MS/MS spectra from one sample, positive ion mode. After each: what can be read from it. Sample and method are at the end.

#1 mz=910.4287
101.0596; 5 = C5H9O2+ / 155.0703; 100 = C8H11O3+ / 173.0811; 7 = C8H13O4+ / 219.9785; 4 / 241.1074; 16 = C12H17O5+ / 259.0899; 4 / 259.1188; 19 / 291.1439; 7 = C13H23O7+ / 345.1552; 27 = C16H25O8+ / 431.1945; 10 = C23H29NO7+• / 782.3546; 5 / 819.1899; 5
Result: Best ion formula, uncertain: C41H68NO21+. Confidence 0.53. Retention time: 585 s.

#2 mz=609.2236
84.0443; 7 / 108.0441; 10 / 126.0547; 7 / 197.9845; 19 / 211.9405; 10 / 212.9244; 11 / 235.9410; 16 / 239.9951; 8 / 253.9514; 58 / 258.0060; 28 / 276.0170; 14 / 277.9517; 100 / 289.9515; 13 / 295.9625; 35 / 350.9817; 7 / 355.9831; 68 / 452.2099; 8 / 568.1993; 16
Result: Low-mass fragments fit 84.0443 C4H6NO+. Formula: undetermined. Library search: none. Retention time: 566 s.

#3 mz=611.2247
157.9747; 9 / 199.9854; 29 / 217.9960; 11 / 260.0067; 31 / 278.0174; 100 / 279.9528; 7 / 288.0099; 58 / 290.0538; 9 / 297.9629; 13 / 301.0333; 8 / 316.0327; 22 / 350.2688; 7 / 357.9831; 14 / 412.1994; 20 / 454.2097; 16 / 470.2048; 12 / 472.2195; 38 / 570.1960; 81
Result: Precursor loses C2H8NO4P to 470.2048. Formula: undetermined. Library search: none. Retention time: 564 s.

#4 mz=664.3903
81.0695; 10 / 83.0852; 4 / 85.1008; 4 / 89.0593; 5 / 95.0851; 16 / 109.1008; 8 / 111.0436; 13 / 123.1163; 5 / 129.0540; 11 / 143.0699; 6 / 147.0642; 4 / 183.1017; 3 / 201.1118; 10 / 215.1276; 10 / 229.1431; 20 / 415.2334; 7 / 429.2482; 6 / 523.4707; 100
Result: Low-mass fragments fit 123.1163 C9H15+, 109.1008 C8H13+, 95.0851 C7H11+, 81.0695 C6H9+. Formula: undetermined. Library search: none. Retention time: 577 s.

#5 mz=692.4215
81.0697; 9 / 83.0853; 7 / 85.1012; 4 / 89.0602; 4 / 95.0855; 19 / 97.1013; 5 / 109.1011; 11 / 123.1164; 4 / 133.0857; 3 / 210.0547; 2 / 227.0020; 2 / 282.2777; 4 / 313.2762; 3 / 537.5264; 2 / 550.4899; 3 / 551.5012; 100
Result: Low-mass fragments fit 109.1011 C8H13+, 97.1013 C7H13+, 95.0855 C7H11+, 83.0853 C6H11+, 81.0697 C6H9+. Formula: undetermined. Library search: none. Retention time: 577 s.

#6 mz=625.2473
127.9113; 3 / 195.0623; 38 = C8H12NaO4+ / 281.0998; 100 = C12H18NaO6+ / 299.2550; 3 / 367.1362; 80 = C16H24NaO8+ / 453.1733; 42 / 539.2089; 19 = C24H36NaO12+ (C4H6O2 lost) / 625.2458; 41 = C28H42NaO14+ (precursor)
Result: Tentatively CC1CC(=O)OC(C)CC(=O)OC(C)CC(=O)OC(C)CC(=O)OC(C)CC(=O)OC(C)CC(=O)OC(C)CC(=O)O1 (C28H42O14, [M+Na]+). Class: Carboxylic acids and derivatives. Confidence 0.59. Retention time: 559 s.
Ranked candidates for C28H42O14 [M+Na]+: CC1CC(=O)OC(C)CC(=O)OC(C)CC(=O)OC(C)CC(=O)OC(C)CC(=O)OC(C)CC(=O)OC(C)CC(=O)O1: 59% | CCC1OC(=O)C(CC)OC(=O)C(CC)OC(=O)C(CC)OC(=O)C(CC)OC(=O)C(CC)OC(=O)C(CC)OC1=O: 6% | none of these: 35%

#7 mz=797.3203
103.9086; 2 / 113.9247; 3 / 116.0758; 3 / 186.9226; 3 / 191.1160; 4 / 195.0633; 36 = C8H12NaO4+ / 281.1010; 99 = C14H17O6+ / 281.1330; 6 = C22H17+ / 367.1381; 100 = C18H23O8+ / 425.7562; 4 / 453.1750; 82 / 539.2127; 53 = C26H35O12+ / 539.2949; 6 / 625.2500; 33 = C30H41O14+ (C6H13NaO4 lost) / 711.2873; 22 = C34H47O16+ (C2H7NaO2 lost) / 797.3211; 84 = C36H54NaO18+ (precursor)
Result: Likely formula C36H54O18 ([M+Na]+, ion C36H54NaO18+). Class: Carboxylic acids and derivatives. Confidence 0.90. Retention time: 583 s.
Ranked candidates for C36H54O18 [M+Na]+: CC1CC(=O)OC(C)CC(=O)OC(C)CC(=O)OC(C)CC(=O)OC(C)CC(=O)OC(C)CC(=O)OC(C)CC(=O)OC(C)CC(=O)OC(C)CC(=O)O1 (in silico): 18% | none of these: 82%

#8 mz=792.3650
87.0439; 6 = C4H7O2+ / 89.0596; 3 / 133.0866; 3 / 155.0702; 100 = C8H11O3+ / 173.0807; 3 / 241.1072; 12 = C12H17O5+ / 259.1173; 9 = C12H19O6+ / 327.1434; 6 = C16H23O7+ / 345.1548; 11 = C16H25O8+ / 368.9813; 2 / 399.6516; 2 / 431.1920; 6 = C20H31O10+ / 470.0093; 3
Result: Likely formula C36H54O18 ([M+NH4]+, ion C36H58NO18+). Class: Carboxylic acids and derivatives. This ion alone may not settle the call. Confidence 0.83. Retention time: 583 s.

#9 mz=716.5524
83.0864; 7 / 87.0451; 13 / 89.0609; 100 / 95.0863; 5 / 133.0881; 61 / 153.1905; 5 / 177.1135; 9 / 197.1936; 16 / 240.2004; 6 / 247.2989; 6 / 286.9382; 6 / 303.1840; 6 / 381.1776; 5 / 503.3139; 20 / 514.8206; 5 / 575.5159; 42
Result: Best ion formula, uncertain: C36H78NO12+. Retention time: 575 s.

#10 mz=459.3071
69.0698; 2 / 70.0651; 35 = C4H8N+ / 83.0856; 2 / 84.0806; 2 / 89.0596; 5 = C4H9O2+ / 98.0601; 2 / 115.0866; 100 = C5H11N2O+ / 116.0707; 14 = C5H10NO2+ / 133.0871; 2 / 133.0974; 3 / 141.0658; 3 / 313.2750; 2 / 333.2917; 5 / 351.3022; 12 / 352.2858; 10 = C21H38NO3+ (C2H5NO4 lost) / 369.3131; 7 / 387.3255; 2
Result: Best ion formula, uncertain: C23H43N2O7+. Class: Carboxylic acids and derivatives. Confidence 0.76. Retention time: 559 s.

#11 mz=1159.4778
195.0628; 12 = C8H12NaO4+ / 213.0741; 3 = C8H14NaO5+ / 281.1003; 28 = C12H18NaO6+ / 367.1370; 27 / 385.1456; 4 = C16H26NaO9+ / 453.1744; 21 / 471.1820; 4 / 539.2100; 18 / 625.2478; 15 / 643.2610; 5 = C30H43O15+ / 711.2825; 14 / 729.2975; 7 = C34H49O17+ / 797.3214; 11 / 815.3345; 4 / 883.3613; 6 / 901.3696; 4 / 1055.4426; 5 / 1159.4773; 100 = C52H80NaO27+ (precursor)
Result: Likely formula C52H80O27 ([M+Na]+, ion C52H80NaO27+). Confidence 0.81. Retention time: 585 s.
Ranked candidates for C52H80O27 [M+Na]+: CC(O)CC(=O)OC(C)CC(=O)OC(C)CC(=O)OC(C)CC(=O)OC(C)CC(=O)OC(C)CC(=O)OC(C)CC(=O)OC(C)CC(=O)OC(C)CC(=O)OC(C)CC(=O)OC(C)CC(=O)OC(C)CC(=O)OC(C)CC(=O)O (in silico): 18% | none of these: 82%

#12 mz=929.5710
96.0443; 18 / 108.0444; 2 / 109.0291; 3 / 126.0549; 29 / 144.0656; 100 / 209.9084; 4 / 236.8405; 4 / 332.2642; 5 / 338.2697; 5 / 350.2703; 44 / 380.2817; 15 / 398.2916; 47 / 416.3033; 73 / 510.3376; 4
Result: Low-mass fragments fit 144.0656 C6H10NO3+, 126.0549 C6H8NO2+, 96.0443 C5H6NO+. Formula: undetermined. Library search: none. Retention time: 565 s.

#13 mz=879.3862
105.0546; 4 = C4H9O3+ / 119.1509; 3 / 144.9325; 3 / 155.0702; 100 = C8H11O3+ / 158.9736; 3 / 173.0812; 14 = C8H13O4+ / 191.0921; 3 / 241.1072; 17 = C12H17O5+ / 259.1181; 32 = C12H19O6+ / 332.9895; 5 / 345.1563; 17 / 431.1930; 9 = C20H31O10+ / 451.8428; 5 / 662.0884; 5
Result: Tentatively CC(O)CC(=O)OC(C)CC(=O)OC(C)CC(=O)OC(C)CC(=O)OC(C)CC(=O)OC(C)CC(=O)OC(C)CC(=O)OC(C)CC(=O)OC(C)CC(=O)OC(C)CC(=O)O (C40H62O21, [M+H]+). Class: Carboxylic acids and derivatives. Confidence 0.63. Retention time: 557 s.
Ranked candidates for C40H62O21 [M+H]+: CC(O)CC(=O)OC(C)CC(=O)OC(C)CC(=O)OC(C)CC(=O)OC(C)CC(=O)OC(C)CC(=O)OC(C)CC(=O)OC(C)CC(=O)OC(C)CC(=O)OC(C)CC(=O)O: 63% | none of these: 37%

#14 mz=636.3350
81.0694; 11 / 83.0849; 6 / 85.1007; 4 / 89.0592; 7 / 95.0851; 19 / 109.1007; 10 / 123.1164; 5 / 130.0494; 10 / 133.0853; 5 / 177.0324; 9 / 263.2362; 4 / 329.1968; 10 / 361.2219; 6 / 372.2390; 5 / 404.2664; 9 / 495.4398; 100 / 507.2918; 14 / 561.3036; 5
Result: Precursor loses C5H7NO3 to 507.2918. Low-mass fragments fit 130.0494 C5H8NO3+, 109.1007 C8H13+, 95.0851 C7H11+, 89.0592 C4H9O2+, 83.0849 C6H11+, 81.0694 C6H9+. Formula: undetermined. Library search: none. Retention time: 588 s.

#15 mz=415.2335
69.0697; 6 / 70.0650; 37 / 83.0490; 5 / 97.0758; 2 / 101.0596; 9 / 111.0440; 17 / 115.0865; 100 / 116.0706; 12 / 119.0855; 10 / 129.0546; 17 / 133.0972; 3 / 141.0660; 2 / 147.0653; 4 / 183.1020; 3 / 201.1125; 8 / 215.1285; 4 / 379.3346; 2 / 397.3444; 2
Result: Low-mass fragments fit 129.0546 C6H9O3+, 119.0855 C9H11+, 116.0706 C5H10NO2+, 115.0865 C5H11N2O+, 111.0440 C6H7O2+, 101.0596 C5H9O2+, 70.0650 C4H8N+, 69.0697 C5H9+. Formula: undetermined. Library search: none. Retention time: 567 s.

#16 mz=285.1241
57.0699; 7 = C4H9+ / 98.9614; 6 / 115.9641; 10 / 116.9721; 17 / 124.0759; 22 = C7H10NO+ (C9H7NO2 lost) / 144.0447; 74 = C9H6NO+ (C7H11NO2 lost) / 157.0762; 4 = C10H9N2+ (C6H8O3 lost) / 169.0766; 5 = C11H9N2+ (C5H8O3 lost) / 183.0556; 4 = C11H7N2O+ (C5H10O2 lost) / 199.0508; 6 = C11H7N2O2+ (C5H10O lost) / 211.0511; 22 = C12H7N2O2+ (C4H10O lost) / 211.1239; 11 = C14H15N2+ (C2H2O3 lost) / 224.0590; 14 = C13H8N2O2+• / 225.0666; 5 = C13H9N2O2+ (C3H8O lost) / 233.9008; 7 / 239.1191; 10 / 267.1142; 100 / 285.1251; 24 = C16H17N2O3+ (precursor)
Result: Composition C16H17N2O3+; not identified further. Class: Indoles and derivatives. Confidence 1.00. Retention time: 557 s.

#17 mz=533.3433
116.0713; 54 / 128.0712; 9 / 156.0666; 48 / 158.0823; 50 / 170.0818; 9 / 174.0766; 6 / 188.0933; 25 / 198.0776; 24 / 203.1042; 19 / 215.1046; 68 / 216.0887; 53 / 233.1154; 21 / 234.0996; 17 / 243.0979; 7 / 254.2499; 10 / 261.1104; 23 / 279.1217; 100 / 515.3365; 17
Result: Low-mass fragments fit 170.0818 C8H12NO3+, 128.0712 C6H10NO2+, 116.0713 C5H10NO2+. Formula: undetermined. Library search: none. Retention time: 584 s.

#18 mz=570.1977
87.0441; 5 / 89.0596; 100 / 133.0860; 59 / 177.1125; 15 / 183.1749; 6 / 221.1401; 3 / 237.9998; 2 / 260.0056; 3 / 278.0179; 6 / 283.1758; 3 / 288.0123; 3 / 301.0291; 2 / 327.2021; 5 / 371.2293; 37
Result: Low-mass fragments fit 133.0860 C6H13O3+, 89.0596 C4H9O2+. Formula: undetermined. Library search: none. Retention time: 566 s.

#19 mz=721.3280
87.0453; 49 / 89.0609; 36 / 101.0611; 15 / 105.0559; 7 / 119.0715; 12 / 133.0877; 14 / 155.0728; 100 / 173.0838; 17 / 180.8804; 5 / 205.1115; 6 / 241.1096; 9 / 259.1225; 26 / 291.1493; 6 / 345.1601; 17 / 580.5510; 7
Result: Composition C33H53O17+; not identified further. This ion alone may not settle the call. Some main peaks are unassigned, so the spectrum may be mixed. Retention time: 563 s.

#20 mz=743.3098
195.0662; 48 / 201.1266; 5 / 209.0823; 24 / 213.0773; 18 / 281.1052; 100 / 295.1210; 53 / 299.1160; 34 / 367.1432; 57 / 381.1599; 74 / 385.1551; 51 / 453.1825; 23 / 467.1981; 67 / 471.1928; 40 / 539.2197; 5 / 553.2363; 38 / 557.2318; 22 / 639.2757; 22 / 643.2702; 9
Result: Composition C33H52NaO17+; not identified further. This ion alone may not settle the call. Retention time: 563 s.

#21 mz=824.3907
101.0595; 6 = C5H9O2+ / 119.0702; 5 = C5H11O3+ / 155.0702; 100 = C8H11O3+ / 173.0811; 12 = C8H13O4+ / 187.0960; 3 / 191.0914; 4 / 205.1068; 6 = C9H17O5+ / 241.1078; 17 = C12H17O5+ / 259.1182; 27 = C12H19O6+ / 291.1451; 8 / 327.1440; 3 / 345.1554; 28 = C16H25O8+ / 363.1638; 2 / 377.1834; 8 / 431.1940; 14 = C23H29NO7+• / 463.2164; 2 / 517.2294; 2 / 549.2540; 2
Result: Likely formula C37H58O19 ([M+NH4]+, ion C37H62NO19+). Class: Carboxylic acids and derivatives. Confidence 0.83. Retention time: 575 s.
Ranked candidates for C37H58O19 [M+NH4]+: COC(=O)CC(C)OC(=O)CC(C)OC(=O)CC(C)OC(=O)CC(C)OC(=O)CC(C)OC(=O)CC(C)OC(=O)CC(C)OC(=O)CC(C)OC(=O)CC(C)O (in silico): 16% | COC(C)CC(=O)OC(C)CC(=O)OC(C)CC(=O)OC(C)CC(=O)OC(C)CC(=O)OC(C)CC(=O)OC(C)CC(=O)OC(C)CC(=O)OC(C)CC(=O)O (in silico): 3% | none of these: 81%

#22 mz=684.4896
83.0854; 8 = C6H11+ / 89.0595; 57 = C4H9O2+ / 93.0697; 10 = C7H9+ / 107.0854; 24 = C8H11+ / 109.1014; 8 = C8H13+ / 115.0866; 10 / 121.1010; 22 = C9H13+ / 133.0858; 34 = C6H13O3+ / 135.1167; 100 = C10H15+ / 149.1320; 13 = C11H17+ / 177.1121; 9 = C8H17O4+ / 191.1779; 10 / 195.1223; 12 = C8H19O5+ / 239.1492; 21 = C10H23O6+ / 283.1757; 21 = C12H27O7+ / 327.2020; 24 = C14H31O8+ / 371.2292; 12 = C19H33NO6+• / 553.1187; 5
Result: Best ion formula, uncertain: C34H70NO12+. Confidence 0.70. Retention time: 567 s.
Ranked candidates for C34H66O12 [M+NH4]+: CC(C)CC(C)(C#CC(C)(CC(C)C)OCCOCCOCCOCCOCCO)OCCOCCOCCOCCOCCO: 38% | none of these: 62%

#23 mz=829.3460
195.0625; 20 = C8H12NaO4+ / 209.0780; 9 = C9H14NaO4+ / 281.0998; 56 = C12H18NaO6+ / 295.1154; 23 = C13H20NaO6+ / 299.1102; 15 = C12H20NaO7+ / 367.1361; 37 = C16H24NaO8+ / 381.1525; 29 / 385.1469; 17 = C16H26NaO9+ / 453.1731; 17 = C20H30NaO10+ / 467.1884; 27 = C21H32NaO10+ / 471.1837; 18 / 539.2083; 7 = C24H36NaO12+ / 553.2248; 23 = C25H38NaO12+ / 557.2205; 17 / 639.2616; 16 / 643.2568; 9 / 725.2966; 11 = C33H50NaO16+ (C4H8O3 lost) / 829.3444; 100 = C37H58NaO19+ (precursor)
Result: Best ion formula, uncertain: C37H58NaO19+. Confidence 0.59. Retention time: 575 s.

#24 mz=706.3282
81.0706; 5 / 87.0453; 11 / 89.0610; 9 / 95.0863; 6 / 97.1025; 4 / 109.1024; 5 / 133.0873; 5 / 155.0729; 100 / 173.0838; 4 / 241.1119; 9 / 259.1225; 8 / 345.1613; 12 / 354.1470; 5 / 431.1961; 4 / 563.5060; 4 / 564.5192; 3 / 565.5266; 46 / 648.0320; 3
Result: Low-mass fragments fit 95.0863 C7H11+, 81.0706 C6H9+. Formula: undetermined. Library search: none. Retention time: 572 s.

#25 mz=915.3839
195.0632; 14 = C8H12NaO4+ / 281.1013; 33 = C14H17O6+ / 295.1157; 14 = C13H20NaO6+ / 299.1113; 8 / 367.1387; 29 = C18H23O8+ / 381.1550; 16 = C19H25O8+ / 385.1465; 5 = C16H26NaO9+ / 453.1747; 14 / 467.1913; 21 = C23H31O10+ / 471.1847; 11 / 505.6665; 5 / 553.2278; 18 / 557.2238; 12 = C26H37O13+ / 639.2692; 8 = C24H47O19+ / 643.2587; 8 / 773.8862; 6 / 811.3396; 8 = C39H55O18+ (C2H9NaO3 lost) / 915.3861; 100 = C41H64NaO21+ (precursor)
Result: Likely formula C41H64O21 ([M+Na]+, ion C41H64NaO21+). Confidence 0.87. Retention time: 585 s.

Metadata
Organism: Burkholderia
Mass spectrometer: Orbitrap ID-X
Study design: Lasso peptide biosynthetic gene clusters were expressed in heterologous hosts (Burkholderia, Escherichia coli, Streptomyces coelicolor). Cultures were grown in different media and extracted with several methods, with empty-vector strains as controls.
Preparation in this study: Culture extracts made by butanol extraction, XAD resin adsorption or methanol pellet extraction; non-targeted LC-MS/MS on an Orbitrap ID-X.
Medium: M20
Method: Orbitrap ID-X LC-MS/MS
Extract: methanol pellet extraction
Title: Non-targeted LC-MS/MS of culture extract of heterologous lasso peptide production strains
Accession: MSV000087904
